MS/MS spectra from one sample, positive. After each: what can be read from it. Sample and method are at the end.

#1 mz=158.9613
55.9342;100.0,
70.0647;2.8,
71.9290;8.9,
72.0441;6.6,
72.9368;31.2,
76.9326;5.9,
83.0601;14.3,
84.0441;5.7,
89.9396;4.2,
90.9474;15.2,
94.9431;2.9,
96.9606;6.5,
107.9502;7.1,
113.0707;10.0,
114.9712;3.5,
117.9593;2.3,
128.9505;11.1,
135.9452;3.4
Reads as inorganic or metal-containing ion. RT = 1.8 min

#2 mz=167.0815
53.0388;22.6 C4H5+,
54.0340;2.4,
55.0544;3.0,
80.0497;17.9 C5H6N+ loss of C3H5NO2,
81.0450;12.2 C4H5N2+ loss of C4H6O2,
82.0654;6.8 C5H8N+ loss of C3H3NO2,
84.9601;6.8,
94.0654;2.8,
102.9707;2.2,
108.0686;3.8,
121.0767;19.6 C7H9N2+ loss of CH2O2,
122.0720;2.3,
123.0923;100.0 C7H11N2+ loss of CO2,
139.0874;65.5 C7H11N2O+ loss of CO,
167.0823;2.6 precursor
C8H11N2O2+; most likely C8H10N2O2 as [M+H]+. No structure assigned. A better scan would help confirm this. RT = 2.7 min

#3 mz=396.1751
70.0653;14.8 C4H8N+,
72.0811;11.5 C4H10N+,
84.0445;9.9 C4H6NO+,
84.0810;16.8 C5H10N+,
86.0968;26.8 C5H12N+,
102.0555;12.1 C4H8NO2+,
120.0813;100.0 C8H10N+,
136.0766;50.0,
165.1008;34.7,
166.0849;7.8,
187.1090;25.1,
226.0702;52.6 C10H12NO5+,
246.0769;8.0,
249.1250;30.4 C16H15N3+•,
249.1619;22.1,
264.0887;34.2 C16H12N2O2+•,
277.1224;8.0,
396.1783;17.1 precursor
C18H26N3O7+; most likely C18H25N3O7 as [M+H]+. No structure assigned. A better scan would help confirm this. RT = 2.4 min.
Chance of each structure for C18H25N3O7 [M+H]+: Phe-Glu-Thr, CC(O)C(NC(=O)C(CCC(=O)O)NC(=O)C(N)Cc1ccccc1)C(=O)O (29%) | Glu-Phe-Thr, CC(O)C(NC(=O)C(Cc1ccccc1)NC(=O)C(N)CCC(=O)O)C(=O)O (14%) | something else (57%)

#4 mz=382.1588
70.0648;5.7 C4H8N+,
84.0804;15.2 C5H10N+,
130.0864;3.6,
136.0752;3.6,
137.0708;9.7 C7H9N2O+,
141.1018;3.8,
155.1178;8.2 C8H15N2O+,
156.0770;3.8,
165.0658;100.0 C8H9N2O2+,
165.0998;38.9 C7H14N2NaO+,
166.0839;31.8 C7H13NNaO2+,
211.1054;23.7 C8H16N2NaO3+,
212.0529;13.4 C7H11NNaO5+,
218.1507;6.0 C12H21NNaO+,
233.1265;6.1 C11H18N2NaO2+,
235.1059;16.5 C10H16N2NaO3+,
253.1161;30.2 C10H18N2NaO4+,
382.1599;20.7 precursor
C15H25N3NaO7+; most likely C15H25N3O7 as [M+Na]+. No structure assigned. Class: Carboxylic acids and derivatives. A better scan would help confirm this. RT = 1.8 min.
Chance of each structure for C15H25N3O7 [M+Na]+: CC(=O)NCCCCC(NC(C)=O)C(=O)NC(CCC(=O)O)C(=O)O (in silico) (12%) | something else (88%)

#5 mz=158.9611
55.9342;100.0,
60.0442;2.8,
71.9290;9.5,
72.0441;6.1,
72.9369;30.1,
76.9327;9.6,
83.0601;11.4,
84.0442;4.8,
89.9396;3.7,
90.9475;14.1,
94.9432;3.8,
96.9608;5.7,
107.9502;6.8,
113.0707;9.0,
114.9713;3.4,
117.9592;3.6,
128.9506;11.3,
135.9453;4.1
Reads as inorganic or metal-containing ion. RT = 2.2 min

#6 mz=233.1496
56.0493;26.3 C3H6N+,
57.0333;2.4,
58.0649;9.1 C3H8N+,
69.0696;3.7,
72.0804;2.1,
74.0597;100.0 C3H8NO+,
84.0441;7.1 C4H6NO+,
86.0961;39.3 C5H12N+,
101.0708;3.5,
132.1017;10.3 C6H14NO2+,
187.1441;4.4 C9H19N2O2+ loss of CH2O2
C10H21N2O4+; most likely C10H20N2O4 as [M+H]+. No structure assigned. Class: Carboxylic acids and derivatives. RT = 2.0 min.
Chance of each structure for C10H20N2O4 [M+H]+: Threonylleucine, CC(C)CC(NC(=O)C(N)C(C)O)C(=O)O (30%) | Thr-Ile, CCC(C)C(NC(=O)C(N)C(C)O)C(=O)O (10%) | something else (60%)

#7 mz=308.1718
70.0648;14.0 C4H8N+,
72.0804;3.2,
84.0805;3.2,
86.0960;2.2,
98.0597;10.2 C5H8NO+,
125.0707;13.8 C6H9N2O+,
166.0974;3.4,
167.1177;20.3 C9H15N2O+,
195.1126;100.0 C10H15N2O2+,
308.1722;17.2 precursor
C14H22N5O3+; most likely C14H21N5O3 as [M+H]+. No structure assigned. RT = 1.8 min

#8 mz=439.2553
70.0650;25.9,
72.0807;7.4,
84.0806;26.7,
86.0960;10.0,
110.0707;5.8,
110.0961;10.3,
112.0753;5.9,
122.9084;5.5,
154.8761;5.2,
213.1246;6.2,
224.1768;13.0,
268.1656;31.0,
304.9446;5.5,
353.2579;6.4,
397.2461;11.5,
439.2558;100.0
Ranked ion formulas (unconfirmed): C21H35N4O6+ 0.12. By mass alone: 112.0753 C6H10NO+, 110.0961 C7H12N+, 110.0707 C5H8N3+, 86.0960 C5H12N+, 84.0806 C5H10N+, 72.0807 C4H10N+, 70.0650 C4H8N+. RT = 2.3 min

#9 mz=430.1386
77.0218;6.7,
84.0442;5.2 C4H6NO+,
84.0805;6.5 C5H10N+,
86.0961;13.9 C5H12N+,
97.0281;17.2 C5H5O2+,
98.0315;8.9,
132.1018;8.2 C6H14NO2+,
136.0616;100.0 C5H6N5+,
137.0649;42.0,
141.0659;11.9 C6H9N2O2+,
147.0275;12.9,
148.0311;7.2,
159.0768;8.8 C6H11N2O3+,
165.0381;15.9,
166.0418;8.7,
187.0712;9.2 C7H11N2O4+,
201.1231;7.4 C9H17N2O3+,
247.1289;11.4 C10H19N2O5+
C16H24N5O7S+; most likely C16H23N5O7S as [M+H]+. No structure assigned. A better scan would help confirm this. RT = 2.5 min.
Chance of each structure for C16H23N5O7S [M+H]+: CSCC1OC(n2cnc3c(NC4OC(CO)C(O)C4O)ncnc32)C(O)C1O (in silico) (16%) | something else (84%)

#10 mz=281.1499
72.0807;15.1 C4H10N+,
87.0440;100.0 C4H7O2+,
123.0792;2.8,
123.0916;6.2 C7H11N2+,
149.1074;38.6 C9H13N2+,
177.1024;20.9 C10H13N2O+,
195.1128;26.6 C10H15N2O2+ loss of C4H6O2,
281.1498;14.5 precursor
[M+H]+ of C14H20N2O4; probably Val-Tyr, CC(C)C(N)C(=O)NC(Cc1ccc(O)cc1)C(=O)O or a near isomer. Class: Carboxylic acids and derivatives. A better scan would help confirm this. RT = 1.8 min.
Chance of each structure for C14H20N2O4 [M+H]+: Val-Tyr, CC(C)C(N)C(=O)NC(Cc1ccc(O)cc1)C(=O)O (46%) | CCCC(N)C(=O)NC(Cc1ccc(O)cc1)C(=O)O (3%) | something else (51%)

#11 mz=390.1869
84.0446;100.0 C4H6NO+,
86.0967;88.3 C5H12N+,
102.0554;34.3 C4H8NO2+,
104.0532;2.2,
129.0665;15.5 C5H9N2O2+,
130.0506;9.7 C5H8NO3+,
132.1026;75.4 C6H14NO2+,
150.0574;3.2,
167.0825;17.0,
168.0667;6.5,
186.0770;2.5,
195.0776;23.0,
197.1296;12.7,
213.0883;16.5,
231.0993;24.0,
241.0836;20.3 C13H11N3O2+•,
243.1358;17.2 C14H17N3O+•,
259.0945;6.5
[M+H]+ of C16H27N3O8; a weak lead is Glu-Glu-Leu, CC(C)CC(NC(=O)C(CCC(=O)O)NC(=O)C(N)CCC(=O)O)C(=O)O or something close to it. Class: Polypeptides. RT = 2.6 min.
Chance of each structure for C16H27N3O8 [M+H]+: Glu-Glu-Leu, CC(C)CC(NC(=O)C(CCC(=O)O)NC(=O)C(N)CCC(=O)O)C(=O)O (34%) | Glu-Glu-Ile, CCC(C)C(NC(=O)C(CCC(=O)O)NC(=O)C(N)CCC(=O)O)C(=O)O (10%) | something else (56%)

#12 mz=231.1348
84.0805;100.0 C5H10N+,
85.0839;32.4,
86.0872;11.9,
86.0961;2.6,
87.0438;2.3,
126.0911;29.8 C7H12NO+,
127.0945;10.1,
128.0967;15.2
[M+H]+ of C10H18N2O4, probably N,N'-Diacetyl-lysine, CC(=O)NCCCCC(NC(C)=O)C(=O)O. RT = 1.8 min.
Chance of each structure for C10H18N2O4 [M+H]+: N,N'-Diacetyl-lysine, CC(=O)NCCCCC(NC(C)=O)C(=O)O (75%) | something else (25%)

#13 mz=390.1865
69.0697;4.0 C5H9+,
84.0442;92.6 C4H6NO+,
84.0804;3.5,
86.0962;100.0 C5H12N+,
102.0547;33.2 C4H8NO2+,
129.0657;15.9 C5H9N2O2+,
130.0497;7.0 C5H8NO3+,
132.1018;66.5 C6H14NO2+,
167.0815;14.3 C8H11N2O2+,
168.0657;6.4 C8H10NO3+,
195.0764;20.6 C9H11N2O3+,
197.1284;24.4 C10H17N2O2+,
213.0871;15.0 C9H13N2O4+,
231.0978;22.3 C9H15N2O5+,
231.1239;2.4,
241.0822;16.6 C10H13N2O5+,
243.1342;16.7 C11H19N2O4+,
259.0928;9.4 C10H15N2O6+
[M+H]+ of C16H27N3O8; a weak lead is Glu-Glu-Leu, CC(C)CC(NC(=O)C(CCC(=O)O)NC(=O)C(N)CCC(=O)O)C(=O)O or something close to it. Class: Polypeptides. RT = 2.4 min.
Chance of each structure for C16H27N3O8 [M+H]+: Glu-Glu-Leu, CC(C)CC(NC(=O)C(CCC(=O)O)NC(=O)C(N)CCC(=O)O)C(=O)O (34%) | Glu-Glu-Ile, CCC(C)C(NC(=O)C(CCC(=O)O)NC(=O)C(N)CCC(=O)O)C(=O)O (10%) | something else (56%)

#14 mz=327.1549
70.0649;42.1 C4H8N+,
72.0806;9.4 C4H10N+,
84.0442;15.7 C4H6NO+,
84.0805;36.8 C5H10N+,
84.0856;7.3,
85.0282;33.3 C4H5O2+,
86.0960;9.6 C5H12N+,
97.0758;100.0 C5H9N2+,
110.0710;16.7,
116.0706;13.0 C5H10NO2+,
118.0320;6.7,
128.0703;10.7 C6H10NO2+,
136.0750;8.0 C8H10NO+,
164.0187;10.8 C4H6NO6+,
197.1284;70.6 C10H17N2O2+,
227.1028;27.6 C10H15N2O4+,
263.1041;8.1,
327.1555;83.9 precursor
Tentative composition C15H23N2O6+. RT = 2.0 min

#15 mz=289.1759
60.0806;41.3 C3H10N+,
84.0442;12.4 C4H6NO+,
128.0340;100.0 C5H6NO3+,
143.1180;8.5 C7H15N2O+,
170.0814;4.6 C8H12NO3+
Tentative composition C13H25N2O5+. RT = 2.4 min

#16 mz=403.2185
70.0652;17.1 C4H8N+,
72.0810;20.0 C4H10N+,
84.0446;22.7 C4H6NO+,
84.0810;13.1 C5H10N+,
86.0967;74.5 C5H12N+,
102.0553;38.1 C4H8NO2+,
111.9628;3.7,
118.0868;4.4 C5H12NO2+,
132.1025;61.5 C6H14NO2+,
143.1181;9.0 C7H15N2O+,
155.0822;39.6 C7H11N2O2+,
157.1343;27.5 C8H17N2O+,
173.0932;100.0,
185.1286;4.2 C9H17N2O2+,
201.0879;70.0,
203.1403;57.8,
272.1272;10.6 C16H18NO3+,
330.3234;5.4
C17H31N4O7+; most likely C17H30N4O7 as [M+H]+. No structure assigned. A better scan would help confirm this. RT = 2.6 min

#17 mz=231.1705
55.9343;2.1,
69.0696;11.7 C5H9+,
70.0649;9.2 C4H8N+,
70.0729;9.7,
72.0804;4.4 C4H10N+,
84.0806;4.4 C5H10N+,
86.0961;100.0 C5H12N+,
87.0995;80.2,
214.0976;3.7
[M+H]+ of C11H22N2O3; a weak lead is H-Ile-Val-OH, CCC(C)C(N)C(=O)NC(C(=O)O)C(C)C or something close to it. Class: Carboxylic acids and derivatives. RT = 2.2 min.
Chance of each structure for C11H22N2O3 [M+H]+: H-Ile-Val-OH, CCC(C)C(N)C(=O)NC(C(=O)O)C(C)C (10%) | something else (90%)

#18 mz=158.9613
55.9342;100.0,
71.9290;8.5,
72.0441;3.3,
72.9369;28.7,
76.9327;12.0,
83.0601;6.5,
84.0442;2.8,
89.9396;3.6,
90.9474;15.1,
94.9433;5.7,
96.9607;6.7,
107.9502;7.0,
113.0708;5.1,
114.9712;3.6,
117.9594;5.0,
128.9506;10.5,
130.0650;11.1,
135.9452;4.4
Reads as inorganic or metal-containing ion. RT = 2.8 min

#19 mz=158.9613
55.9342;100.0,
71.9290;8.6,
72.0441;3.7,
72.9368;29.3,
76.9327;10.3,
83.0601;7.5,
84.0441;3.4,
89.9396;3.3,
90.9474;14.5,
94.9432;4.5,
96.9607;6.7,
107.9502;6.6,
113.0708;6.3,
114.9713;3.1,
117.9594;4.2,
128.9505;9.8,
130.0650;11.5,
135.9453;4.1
Reads as inorganic or metal-containing ion. RT = 2.6 min

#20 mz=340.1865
70.0648;76.8 C4H8N+,
84.0441;41.5 C4H6NO+,
84.0804;93.5 C5H10N+,
85.0839;18.5,
86.0961;39.6 C5H12N+,
110.0711;19.7 C5H8N3+,
110.0962;26.2 C7H12N+,
111.0998;19.7,
130.0495;25.1 C5H8NO3+,
165.0660;22.5 C8H9N2O2+,
166.0498;44.8 C8H8NO3+,
169.0971;100.0 C8H13N2O2+,
170.1003;93.4,
211.0715;50.0 C9H11N2O4+,
249.0866;28.9,
254.1570;27.3,
295.0939;34.1,
299.1793;33.0
Tentative composition C16H26N3O5+. RT = 1.9 min

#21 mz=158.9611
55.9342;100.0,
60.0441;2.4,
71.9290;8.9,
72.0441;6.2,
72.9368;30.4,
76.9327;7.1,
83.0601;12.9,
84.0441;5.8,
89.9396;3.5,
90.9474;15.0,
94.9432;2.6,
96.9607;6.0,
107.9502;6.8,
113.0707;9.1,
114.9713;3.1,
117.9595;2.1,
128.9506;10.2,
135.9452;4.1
Reads as inorganic or metal-containing ion. RT = 1.9 min

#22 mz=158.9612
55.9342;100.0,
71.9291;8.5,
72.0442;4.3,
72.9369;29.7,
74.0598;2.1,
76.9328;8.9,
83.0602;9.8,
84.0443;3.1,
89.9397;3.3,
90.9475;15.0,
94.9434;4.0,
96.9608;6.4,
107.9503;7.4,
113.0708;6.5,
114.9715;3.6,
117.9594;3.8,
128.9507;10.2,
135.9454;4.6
Reads as inorganic or metal-containing ion. RT = 2.2 min

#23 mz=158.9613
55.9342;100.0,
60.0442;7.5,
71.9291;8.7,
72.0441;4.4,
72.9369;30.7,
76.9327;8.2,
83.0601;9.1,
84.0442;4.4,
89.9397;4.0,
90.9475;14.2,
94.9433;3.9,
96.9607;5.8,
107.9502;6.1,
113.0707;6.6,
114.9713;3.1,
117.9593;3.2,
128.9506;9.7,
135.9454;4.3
Reads as inorganic or metal-containing ion. RT = 2.3 min

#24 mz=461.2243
72.0809;37.9 C4H10N+,
84.0447;27.1 C4H6NO+,
84.0810;16.2 C5H10N+,
86.0967;100.0 C5H12N+,
102.0554;22.9 C4H8NO2+,
132.1027;31.7 C6H14NO2+,
136.0625;38.7 C7H8N2O+•,
173.0932;30.6,
197.1295;21.9,
201.0878;25.4,
201.1245;29.8,
203.1400;17.2,
229.1205;19.5 C13H15N3O+•,
231.0997;13.2 C12H13N3O2+•,
233.1147;18.4 C12H15N3O2+•,
241.0831;17.0,
243.1362;33.8 C14H17N3O+•,
245.0778;12.7
C19H33N4O9+; most likely C19H32N4O9 as [M+H]+. No structure assigned. Class: Polypeptides. A better scan would help confirm this. RT = 2.6 min

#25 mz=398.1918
70.0651;6.7 C4H8N+,
84.0441;5.3 C4H6NO+,
84.0803;13.2 C5H10N+,
88.0237;3.5,
110.0709;5.6 C5H8N3+,
136.0615;5.8,
148.0615;3.7,
156.0639;4.2,
174.0770;3.9,
181.0619;3.8,
202.0713;5.7 C8H12NO5+,
209.0919;11.1 C10H13N2O3+,
220.0831;19.4 C11H12N2O3+•,
227.1024;6.3 C10H15N2O4+,
248.0783;19.0 C12H12N2O4+•,
266.0882;100.0 C12H14N2O5+•,
267.0712;6.2,
398.1942;8.5 precursor
Tentative composition C18H28N3O7+. A better scan would help confirm this. RT = 2.0 min

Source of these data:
Species: Amycolatopsis japonicum
Instrument: Orbitrap ID-X
Preparation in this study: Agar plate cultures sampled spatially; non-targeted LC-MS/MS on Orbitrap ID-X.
Setting: agar plate
Genotype: EDDS gene deletion mutant
Study: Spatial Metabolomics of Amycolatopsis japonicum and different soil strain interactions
